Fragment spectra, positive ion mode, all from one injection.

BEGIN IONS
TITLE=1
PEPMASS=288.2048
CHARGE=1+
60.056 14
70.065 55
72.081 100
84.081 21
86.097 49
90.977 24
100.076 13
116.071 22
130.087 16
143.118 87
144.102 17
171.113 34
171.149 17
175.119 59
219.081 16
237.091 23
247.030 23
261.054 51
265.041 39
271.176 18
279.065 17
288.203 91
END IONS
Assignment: Likely formula C12H25N5O3 ([M+H]+, ion C12H26N5O3+). Eluted at 1.1 min.
Peak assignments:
- 288.203 = precursor
- 271.176 = C12H23N4O3+ loss of NH3
- 175.119 = C6H15N4O2+ loss of C6H11NO
- 171.149 = C9H19N2O+ loss of C3H7N3O2
- 171.113 = C8H15N2O2+ loss of C4H11N3O
- 144.102 = C7H14NO2+ loss of C5H12N4O
- 143.118 = C7H15N2O+ loss of C5H11N3O2
- 130.087 = C6H12NO2+ loss of C6H14N4O
- 116.071 = C5H10NO2+ loss of C7H16N4O
- 100.076 = C5H10NO+ loss of C7H16N4O2
- 86.097 = C5H12N+
- 84.081 = C5H10N+
- 72.081 = C4H10N+
- 70.065 = C4H8N+

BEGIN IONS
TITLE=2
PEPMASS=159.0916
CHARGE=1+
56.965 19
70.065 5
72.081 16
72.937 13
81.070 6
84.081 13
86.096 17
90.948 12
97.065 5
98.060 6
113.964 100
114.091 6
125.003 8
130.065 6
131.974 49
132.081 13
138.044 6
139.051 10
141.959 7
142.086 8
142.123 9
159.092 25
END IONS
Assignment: Tentative composition C10H11N2+. Some main peaks are unassigned, so the spectrum may be mixed. Eluted at 1.1 min.

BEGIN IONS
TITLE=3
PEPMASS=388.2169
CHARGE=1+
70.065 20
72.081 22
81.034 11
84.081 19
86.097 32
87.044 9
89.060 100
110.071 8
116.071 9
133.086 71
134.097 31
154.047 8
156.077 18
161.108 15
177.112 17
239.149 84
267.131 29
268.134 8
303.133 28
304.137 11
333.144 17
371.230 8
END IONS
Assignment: Formula candidates: C15H34NO10+ 0.17. Low-mass fragments fit 161.108 C10H13N2+, 134.097 C9H12N+, 133.086 C6H13O3+, 116.071 C5H10NO2+, 110.071 C5H8N3+, 89.060 C4H9O2+, 87.044 C4H7O2+, 86.097 C5H12N+, 84.081 C5H10N+, 81.034 C5H5O+, 72.081 C4H10N+, 70.065 C4H8N+. Commonly read as 133.086 (polyethylene glycol unit), 89.060 (polyethylene glycol unit), 86.097 (leucine or isoleucine immonium), though other structures fit. Eluted at 1.1 min.

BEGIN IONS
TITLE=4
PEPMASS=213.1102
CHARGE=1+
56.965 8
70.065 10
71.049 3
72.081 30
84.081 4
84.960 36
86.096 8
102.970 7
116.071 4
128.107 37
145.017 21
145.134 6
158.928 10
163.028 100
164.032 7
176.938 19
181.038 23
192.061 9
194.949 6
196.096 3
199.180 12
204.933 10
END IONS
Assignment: Tentative composition C10H14N4Na+. Another ion of the same compound would help confirm this. Some main peaks are unassigned, so the spectrum may be mixed. Eluted at 1.1 min.

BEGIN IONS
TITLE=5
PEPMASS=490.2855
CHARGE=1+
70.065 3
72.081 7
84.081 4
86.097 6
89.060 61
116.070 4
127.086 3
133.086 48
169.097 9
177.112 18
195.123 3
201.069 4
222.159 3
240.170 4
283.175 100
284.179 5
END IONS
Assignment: Tentative composition C21H40N5O8+. Another ion of the same compound would help confirm this. Eluted at 1.1 min.
Peak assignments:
- 283.175 = C12H27O7+
- 177.112 = C8H17O4+
- 169.097 = C8H13N2O2+
- 133.086 = C6H13O3+
- 116.070 = C5H10NO2+
- 89.060 = C4H9O2+
- 86.097 = C5H12N+
- 84.081 = C5H10N+
- 72.081 = C4H10N+

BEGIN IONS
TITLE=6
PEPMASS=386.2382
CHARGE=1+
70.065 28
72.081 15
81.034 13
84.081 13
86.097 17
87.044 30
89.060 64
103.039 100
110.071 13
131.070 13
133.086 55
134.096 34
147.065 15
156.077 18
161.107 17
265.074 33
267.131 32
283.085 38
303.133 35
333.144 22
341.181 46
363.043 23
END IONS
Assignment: The ion is C16H36NO9+. A better scan would help confirm this. Eluted at 1.1 min.
Peak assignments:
- 341.181 = C14H29O9+ loss of C2H7N
- 147.065 = C6H11O4+
- 133.086 = C6H13O3+
- 131.070 = C6H11O3+
- 103.039 = C4H7O3+
- 89.060 = C4H9O2+
- 87.044 = C4H7O2+
- 81.034 = C5H5O+

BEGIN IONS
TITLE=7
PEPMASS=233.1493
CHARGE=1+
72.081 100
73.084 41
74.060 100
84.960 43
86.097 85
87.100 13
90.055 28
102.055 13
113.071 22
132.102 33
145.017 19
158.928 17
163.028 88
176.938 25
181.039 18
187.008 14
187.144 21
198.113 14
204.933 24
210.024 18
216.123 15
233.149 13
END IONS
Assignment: Likely formula C10H20N2O4 ([M+H]+, ion C10H21N2O4+). Class: Carboxylic acids and derivatives. Eluted at 1.1 min.
Peak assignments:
- 233.149 = precursor
- 216.123 = C10H18NO4+ loss of NH3
- 198.113 = C10H16NO3+ loss of H2O + NH3
- 187.144 = C9H19N2O2+ loss of CH2O2
- 132.102 = C6H14NO2+ loss of C4H7NO2
- 113.071 = C5H9N2O+ loss of C5H12O3
- 102.055 = C4H8NO2+ loss of C6H13NO2
- 90.055 = C3H8NO2+ loss of C7H13NO2
- 86.097 = C5H12N+ loss of C5H9NO4
- 74.060 = C3H8NO+ loss of C7H13NO3
- 72.081 = C4H10N+ loss of C6H11NO4

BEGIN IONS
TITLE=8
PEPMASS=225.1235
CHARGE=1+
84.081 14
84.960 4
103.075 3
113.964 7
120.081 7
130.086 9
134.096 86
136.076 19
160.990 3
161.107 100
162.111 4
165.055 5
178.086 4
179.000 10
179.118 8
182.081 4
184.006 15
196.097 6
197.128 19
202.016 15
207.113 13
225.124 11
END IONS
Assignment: Likely formula C11H16N2O3 ([M+H]+, ion C11H17N2O3+). Class: Carboxylic acids and derivatives. Eluted at 1.1 min.
Peak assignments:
- 225.124 = precursor
- 207.113 = C11H15N2O2+ loss of H2O
- 197.128 = C10H17N2O2+ loss of CO
- 196.097 = C10H14NO3+ loss of CH3N
- 182.081 = C9H12NO3+ loss of C2H5N
- 179.118 = C10H15N2O+ loss of CH2O2
- 165.055 = C9H9O3+ loss of C2H8N2
- 161.107 = C10H13N2+ loss of CH2O2 + H2O
- 136.076 = C8H10NO+ loss of C3H7NO2
- 134.096 = C9H12N+ loss of C2H5NO3
- 130.086 = C6H12NO2+ loss of C5H5NO
- 120.081 = C8H10N+ loss of C3H7NO3
- 84.081 = C5H10N+ loss of C6H7NO3
Candidates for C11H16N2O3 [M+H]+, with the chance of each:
- 2-amino-6-(2-formylpyrrol-1-yl)hexanoic acid, NC(CCCCn1cccc1C=O)C(=O)O 0.52
- something else 0.48

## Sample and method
Organism or sample type: Homo sapiens
MS platform: Q Exactive
Study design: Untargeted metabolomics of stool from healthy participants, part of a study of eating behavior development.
Method: C18 RP-UHPLC, Q Exactive, positive mode
Clinical group: healthy
Extract: ethanol-water (9:1)
Material: stool
Title: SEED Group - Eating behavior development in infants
